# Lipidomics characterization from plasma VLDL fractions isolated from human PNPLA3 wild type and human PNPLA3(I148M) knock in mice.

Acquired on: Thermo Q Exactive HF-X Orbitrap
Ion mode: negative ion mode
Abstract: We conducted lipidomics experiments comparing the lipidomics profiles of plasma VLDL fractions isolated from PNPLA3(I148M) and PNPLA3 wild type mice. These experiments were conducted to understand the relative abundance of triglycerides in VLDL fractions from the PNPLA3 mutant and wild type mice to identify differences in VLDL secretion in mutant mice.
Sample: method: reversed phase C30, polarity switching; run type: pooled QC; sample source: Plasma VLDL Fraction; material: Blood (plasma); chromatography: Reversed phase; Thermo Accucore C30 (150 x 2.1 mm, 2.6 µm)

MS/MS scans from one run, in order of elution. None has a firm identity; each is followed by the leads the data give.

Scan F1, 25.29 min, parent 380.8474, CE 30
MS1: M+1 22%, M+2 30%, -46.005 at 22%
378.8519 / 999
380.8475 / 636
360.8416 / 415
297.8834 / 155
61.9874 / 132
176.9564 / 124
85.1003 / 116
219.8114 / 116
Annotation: Likely inorganic or metal-containing ion.

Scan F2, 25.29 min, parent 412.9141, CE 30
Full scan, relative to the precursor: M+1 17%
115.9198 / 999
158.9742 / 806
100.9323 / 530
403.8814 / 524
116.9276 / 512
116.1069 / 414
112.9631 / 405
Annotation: Likely inorganic or metal-containing ion.

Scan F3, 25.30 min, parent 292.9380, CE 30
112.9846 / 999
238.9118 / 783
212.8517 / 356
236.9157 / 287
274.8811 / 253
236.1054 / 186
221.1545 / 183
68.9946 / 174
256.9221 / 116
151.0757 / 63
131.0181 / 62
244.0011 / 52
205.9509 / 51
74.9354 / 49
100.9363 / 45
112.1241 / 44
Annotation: Likely inorganic or metal-containing ion. The spectrum may be mixed.

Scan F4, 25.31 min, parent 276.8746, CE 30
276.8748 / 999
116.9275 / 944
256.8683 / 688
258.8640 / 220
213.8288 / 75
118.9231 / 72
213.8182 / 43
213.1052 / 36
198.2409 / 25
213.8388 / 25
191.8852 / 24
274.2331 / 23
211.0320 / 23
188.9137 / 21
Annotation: Likely inorganic or metal-containing ion.

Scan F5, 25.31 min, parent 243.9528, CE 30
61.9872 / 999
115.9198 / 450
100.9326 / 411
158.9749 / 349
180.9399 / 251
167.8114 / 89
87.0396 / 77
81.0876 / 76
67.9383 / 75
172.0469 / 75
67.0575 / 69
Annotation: Likely inorganic or metal-containing ion. The spectrum may be mixed.

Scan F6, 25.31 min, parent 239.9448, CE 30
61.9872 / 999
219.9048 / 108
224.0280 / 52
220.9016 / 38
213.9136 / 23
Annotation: Likely inorganic or metal-containing ion.

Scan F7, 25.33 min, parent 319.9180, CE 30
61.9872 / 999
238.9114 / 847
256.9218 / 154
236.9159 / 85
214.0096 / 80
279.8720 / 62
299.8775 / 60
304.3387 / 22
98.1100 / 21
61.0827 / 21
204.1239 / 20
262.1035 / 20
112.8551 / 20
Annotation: Likely inorganic or metal-containing ion.

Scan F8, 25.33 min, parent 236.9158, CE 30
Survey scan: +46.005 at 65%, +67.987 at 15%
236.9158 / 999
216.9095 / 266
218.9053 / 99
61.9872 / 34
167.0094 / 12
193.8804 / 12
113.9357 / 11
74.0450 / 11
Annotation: Likely inorganic or metal-containing ion.

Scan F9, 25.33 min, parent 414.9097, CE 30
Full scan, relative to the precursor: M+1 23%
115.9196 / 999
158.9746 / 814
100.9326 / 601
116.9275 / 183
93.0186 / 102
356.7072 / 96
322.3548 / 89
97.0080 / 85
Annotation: Likely inorganic or metal-containing ion.

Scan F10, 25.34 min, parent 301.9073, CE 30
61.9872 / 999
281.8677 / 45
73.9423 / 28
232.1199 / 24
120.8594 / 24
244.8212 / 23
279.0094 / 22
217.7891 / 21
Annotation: Likely inorganic or metal-containing ion.

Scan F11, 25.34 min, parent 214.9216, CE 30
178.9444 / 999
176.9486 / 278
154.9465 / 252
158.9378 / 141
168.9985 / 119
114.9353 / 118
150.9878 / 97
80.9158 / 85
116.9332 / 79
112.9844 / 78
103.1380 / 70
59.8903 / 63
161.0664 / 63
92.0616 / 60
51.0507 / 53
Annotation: Likely inorganic or metal-containing ion. The spectrum may be mixed.

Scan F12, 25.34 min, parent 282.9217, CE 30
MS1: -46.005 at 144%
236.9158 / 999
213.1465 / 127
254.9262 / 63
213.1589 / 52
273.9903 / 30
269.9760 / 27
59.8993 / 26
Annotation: Likely inorganic or metal-containing ion.

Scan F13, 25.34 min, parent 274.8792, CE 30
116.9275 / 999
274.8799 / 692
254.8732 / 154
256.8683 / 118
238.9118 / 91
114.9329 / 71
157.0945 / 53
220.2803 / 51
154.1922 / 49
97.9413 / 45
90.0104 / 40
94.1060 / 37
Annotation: Likely inorganic or metal-containing ion.

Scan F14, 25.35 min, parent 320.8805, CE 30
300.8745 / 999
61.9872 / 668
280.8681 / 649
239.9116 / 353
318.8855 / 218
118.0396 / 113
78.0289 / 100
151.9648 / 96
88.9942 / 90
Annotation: Likely inorganic or metal-containing ion.

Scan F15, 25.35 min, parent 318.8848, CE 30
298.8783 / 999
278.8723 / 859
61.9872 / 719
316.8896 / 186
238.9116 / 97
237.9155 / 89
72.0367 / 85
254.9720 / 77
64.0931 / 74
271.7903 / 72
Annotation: Likely inorganic or metal-containing ion.
